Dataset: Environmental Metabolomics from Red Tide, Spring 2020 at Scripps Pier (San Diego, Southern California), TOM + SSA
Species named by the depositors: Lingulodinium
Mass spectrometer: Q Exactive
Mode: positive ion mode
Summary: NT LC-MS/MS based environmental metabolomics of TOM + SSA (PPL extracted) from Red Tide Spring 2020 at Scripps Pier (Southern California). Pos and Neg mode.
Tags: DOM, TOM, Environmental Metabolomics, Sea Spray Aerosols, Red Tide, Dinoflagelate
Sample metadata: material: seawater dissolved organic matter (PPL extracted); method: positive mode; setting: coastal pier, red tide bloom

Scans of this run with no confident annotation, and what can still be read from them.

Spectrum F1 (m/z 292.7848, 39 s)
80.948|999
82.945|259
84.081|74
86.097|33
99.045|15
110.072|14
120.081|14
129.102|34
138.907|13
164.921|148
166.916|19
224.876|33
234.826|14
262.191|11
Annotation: Likely inorganic or metal-containing ion.

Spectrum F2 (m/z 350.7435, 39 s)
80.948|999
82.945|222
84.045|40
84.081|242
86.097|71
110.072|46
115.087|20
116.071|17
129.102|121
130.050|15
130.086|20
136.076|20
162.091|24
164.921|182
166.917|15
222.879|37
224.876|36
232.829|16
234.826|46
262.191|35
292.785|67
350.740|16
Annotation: Likely inorganic or metal-containing ion.

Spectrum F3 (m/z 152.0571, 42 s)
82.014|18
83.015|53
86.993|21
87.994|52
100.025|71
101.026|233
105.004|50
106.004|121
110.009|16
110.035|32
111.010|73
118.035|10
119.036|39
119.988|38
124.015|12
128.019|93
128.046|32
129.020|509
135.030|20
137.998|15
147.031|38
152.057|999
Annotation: Composition C5H6N5O+; not identified further.

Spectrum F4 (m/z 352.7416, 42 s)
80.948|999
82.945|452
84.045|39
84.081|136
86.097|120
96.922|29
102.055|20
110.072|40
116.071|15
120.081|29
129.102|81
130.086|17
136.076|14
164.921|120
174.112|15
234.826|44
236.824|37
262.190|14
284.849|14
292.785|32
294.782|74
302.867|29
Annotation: Likely inorganic or metal-containing ion.

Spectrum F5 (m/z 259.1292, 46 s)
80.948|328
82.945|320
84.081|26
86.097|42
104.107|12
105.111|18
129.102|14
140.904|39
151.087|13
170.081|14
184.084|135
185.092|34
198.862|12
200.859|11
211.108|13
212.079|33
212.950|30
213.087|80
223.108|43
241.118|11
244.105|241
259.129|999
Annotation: Ion C11H19N2O5+, likely [M+H]+ of C11H18N2O5; structure open.

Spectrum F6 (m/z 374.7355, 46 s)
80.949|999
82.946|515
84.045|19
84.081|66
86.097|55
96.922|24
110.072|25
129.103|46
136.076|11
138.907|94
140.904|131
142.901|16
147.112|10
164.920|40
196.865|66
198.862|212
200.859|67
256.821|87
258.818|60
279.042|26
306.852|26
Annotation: Likely inorganic or metal-containing ion.

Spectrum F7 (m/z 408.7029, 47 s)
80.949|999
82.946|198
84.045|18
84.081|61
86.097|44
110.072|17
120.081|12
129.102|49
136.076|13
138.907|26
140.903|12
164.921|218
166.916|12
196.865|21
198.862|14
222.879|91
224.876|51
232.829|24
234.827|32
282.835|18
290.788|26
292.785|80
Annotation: Likely inorganic or metal-containing ion.

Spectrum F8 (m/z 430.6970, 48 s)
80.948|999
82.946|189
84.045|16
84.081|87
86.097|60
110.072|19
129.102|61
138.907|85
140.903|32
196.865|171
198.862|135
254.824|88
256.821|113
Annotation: Likely inorganic or metal-containing ion.

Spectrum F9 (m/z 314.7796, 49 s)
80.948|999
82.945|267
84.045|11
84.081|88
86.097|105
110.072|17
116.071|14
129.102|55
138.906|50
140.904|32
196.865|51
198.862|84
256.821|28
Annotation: Likely inorganic or metal-containing ion.

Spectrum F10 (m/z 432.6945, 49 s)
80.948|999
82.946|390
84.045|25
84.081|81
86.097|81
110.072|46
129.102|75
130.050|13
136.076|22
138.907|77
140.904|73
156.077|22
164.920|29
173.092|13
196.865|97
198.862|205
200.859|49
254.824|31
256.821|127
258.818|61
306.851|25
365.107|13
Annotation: Likely inorganic or metal-containing ion.

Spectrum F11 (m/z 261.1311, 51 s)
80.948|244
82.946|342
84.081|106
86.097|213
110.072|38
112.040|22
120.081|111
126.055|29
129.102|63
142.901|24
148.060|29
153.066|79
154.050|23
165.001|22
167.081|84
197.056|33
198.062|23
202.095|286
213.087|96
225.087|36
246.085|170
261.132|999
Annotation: Low-mass fragments fit 167.081 C8H11N2O2+, 153.066 C7H9N2O2+, 126.055 C6H8NO2+, 112.040 C5H6NO2+, 110.072 C5H8N3+, 86.097 C5H12N+, 84.081 C5H10N+. Formula: undetermined. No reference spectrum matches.

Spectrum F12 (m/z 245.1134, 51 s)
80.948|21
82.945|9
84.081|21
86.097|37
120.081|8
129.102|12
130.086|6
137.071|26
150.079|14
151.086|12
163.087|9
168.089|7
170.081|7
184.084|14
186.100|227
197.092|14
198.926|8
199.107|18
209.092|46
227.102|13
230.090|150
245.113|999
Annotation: [M+H]+ of C10H16N2O5, probably Palythine, COC1=C(NCC(=O)O)CC(O)(CO)CC1=N. Class: Carboxylic acids and derivatives.
Fragment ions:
84.081 C5H10N+
86.097 C5H12N+
137.071 C7H9N2O+
151.086 C8H11N2O+ (loss of C2H6O4)
163.087 C9H11N2O+ (loss of CH6O4)
197.092 C9H13N2O3+ (loss of CH4O2)
199.107 C9H15N2O3+ (loss of CH2O2)
209.092 C10H13N2O3+ (loss of 2 H2O)
227.102 C10H15N2O4+ (loss of H2O)
230.090 C9H14N2O5+•
245.113 precursor
Chance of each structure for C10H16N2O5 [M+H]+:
Palythine, COC1=C(NCC(=O)O)CC(O)(CO)CC1=N, p=0.78
other, p=0.22

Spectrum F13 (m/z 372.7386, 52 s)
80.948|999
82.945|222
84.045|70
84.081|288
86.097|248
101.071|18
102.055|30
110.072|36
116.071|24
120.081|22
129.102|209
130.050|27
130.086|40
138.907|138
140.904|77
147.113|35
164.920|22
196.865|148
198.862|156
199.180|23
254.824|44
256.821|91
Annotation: Likely inorganic or metal-containing ion. This scan alone may not settle the call.

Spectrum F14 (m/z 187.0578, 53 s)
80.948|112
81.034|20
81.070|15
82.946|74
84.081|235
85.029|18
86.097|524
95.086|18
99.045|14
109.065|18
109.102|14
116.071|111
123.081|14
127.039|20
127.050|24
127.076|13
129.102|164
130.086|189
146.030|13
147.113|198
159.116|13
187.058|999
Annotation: Formula: undetermined. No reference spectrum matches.

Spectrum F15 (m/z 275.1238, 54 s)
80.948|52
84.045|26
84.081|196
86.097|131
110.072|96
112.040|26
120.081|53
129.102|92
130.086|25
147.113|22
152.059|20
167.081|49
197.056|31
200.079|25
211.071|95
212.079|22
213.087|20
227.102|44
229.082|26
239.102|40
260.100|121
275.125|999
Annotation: Ion C11H19N2O6+, likely [M+H]+ of C11H18N2O6; structure open. This scan alone may not settle the call.
Fragment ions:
84.045 C4H6NO+
84.081 C5H10N+
86.097 C5H12N+
112.040 C5H6NO2+
130.086 C6H12NO2+
147.113 C6H15N2O2+
152.059 C7H8N2O2+•
167.081 C8H11N2O2+
197.056 C8H9N2O4+ (loss of C3H10O2)
200.079 C8H12N2O4+•
211.071 C9H11N2O4+ (loss of C2H8O2)
212.079 C9H12N2O4+•
213.087 C9H13N2O4+ (loss of C2H6O2)
227.102 C10H15N2O4+ (loss of CH4O2)
229.082 C9H13N2O5+ (loss of C2H6O)
239.102 C11H15N2O4+ (loss of 2 H2O)
260.100 C10H16N2O6+•
275.125 precursor

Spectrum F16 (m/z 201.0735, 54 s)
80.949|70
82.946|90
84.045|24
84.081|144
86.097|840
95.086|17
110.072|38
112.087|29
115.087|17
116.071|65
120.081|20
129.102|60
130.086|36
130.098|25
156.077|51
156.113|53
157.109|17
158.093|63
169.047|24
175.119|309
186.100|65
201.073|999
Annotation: Low-mass fragments fit 156.077 C6H10N3O2+. Formula: undetermined. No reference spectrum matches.

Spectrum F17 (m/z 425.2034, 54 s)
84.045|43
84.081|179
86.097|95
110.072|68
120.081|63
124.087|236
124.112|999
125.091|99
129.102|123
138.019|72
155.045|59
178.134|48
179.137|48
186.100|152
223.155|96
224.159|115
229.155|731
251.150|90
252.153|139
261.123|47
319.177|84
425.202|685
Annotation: Low-mass fragments fit 155.045 C6H7N2O3+, 124.112 C8H14N+, 124.087 C6H10N3+, 110.072 C5H8N3+, 86.097 C5H12N+, 84.081 C5H10N+. Formula candidates: C19H29N4O7+, score 0.09. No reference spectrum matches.

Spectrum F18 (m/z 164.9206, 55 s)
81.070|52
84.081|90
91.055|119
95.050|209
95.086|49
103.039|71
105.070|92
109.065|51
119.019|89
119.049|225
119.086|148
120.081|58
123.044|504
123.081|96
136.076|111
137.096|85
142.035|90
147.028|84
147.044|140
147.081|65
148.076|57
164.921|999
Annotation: Formula: undetermined. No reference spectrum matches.

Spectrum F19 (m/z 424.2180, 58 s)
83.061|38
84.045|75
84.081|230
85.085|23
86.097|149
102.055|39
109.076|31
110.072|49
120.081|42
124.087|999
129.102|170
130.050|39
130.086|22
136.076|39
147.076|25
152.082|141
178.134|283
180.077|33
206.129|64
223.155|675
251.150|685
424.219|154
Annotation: Low-mass fragments fit 152.082 C7H10N3O+, 124.087 C6H10N3+, 86.097 C5H12N+, 84.081 C5H10N+, 84.045 C4H6NO+. Formula: undetermined. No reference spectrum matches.

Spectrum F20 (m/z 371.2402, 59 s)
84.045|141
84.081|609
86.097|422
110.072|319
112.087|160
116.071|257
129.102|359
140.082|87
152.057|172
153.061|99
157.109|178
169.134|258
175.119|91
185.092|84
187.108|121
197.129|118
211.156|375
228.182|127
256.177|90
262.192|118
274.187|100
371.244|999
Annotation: Formula candidates: C16H31N6O4+, score 0.55. Top candidate: [M+H]+ of C16H30N6O4. Assuming C16H31N6O4+: fragments: 262.192 C15H24N3O+, 256.177 C11H22N5O2+, 228.182 C10H22N5O+, 211.156 C10H19N4O+, 197.129 C10H17N2O2+, 187.108 C8H15N2O3+, 185.092 C8H13N2O3+, 175.119 C6H15N4O2+, 169.134 C9H17N2O+, 157.109 C6H13N4O+, 152.057 C5H6N5O+, 140.082 C6H10N3O+, 116.071 C5H10NO2+, 112.087 C5H10N3+, 110.072 C5H8N3+, 86.097 C5H12N+, 84.081 C5H10N+, 84.045 C4H6NO+. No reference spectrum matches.

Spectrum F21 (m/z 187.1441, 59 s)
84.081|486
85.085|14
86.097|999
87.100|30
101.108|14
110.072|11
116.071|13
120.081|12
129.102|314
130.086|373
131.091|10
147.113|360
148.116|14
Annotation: Ion C9H19N2O2+, likely [M+H]+ of C9H18N2O2; structure open. Class: Carboxylic acids and derivatives.
Fragment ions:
84.081 C5H10N+
86.097 C5H12N+
130.086 C6H12NO2+ (loss of C3H7N)
147.113 C6H15N2O2+ (loss of C3H4)

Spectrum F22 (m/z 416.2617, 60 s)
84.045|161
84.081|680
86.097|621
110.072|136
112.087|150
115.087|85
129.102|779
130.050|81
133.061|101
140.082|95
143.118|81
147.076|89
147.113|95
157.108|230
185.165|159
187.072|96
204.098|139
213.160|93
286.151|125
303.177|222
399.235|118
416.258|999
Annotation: Mass differences fit NH3 to 399.235. Low-mass fragments fit 157.108 C6H13N4O+, 147.113 C6H15N2O2+, 147.076 C5H11N2O3+, 143.118 C7H15N2O+, 140.082 C6H10N3O+, 130.050 C5H8NO3+, 115.087 C5H11N2O+, 112.087 C5H10N3+, 110.072 C5H8N3+, 86.097 C5H12N+, 84.081 C5H10N+, 84.045 C4H6NO+. Formula candidates: C17H34N7O5+, score 0.17. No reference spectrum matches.
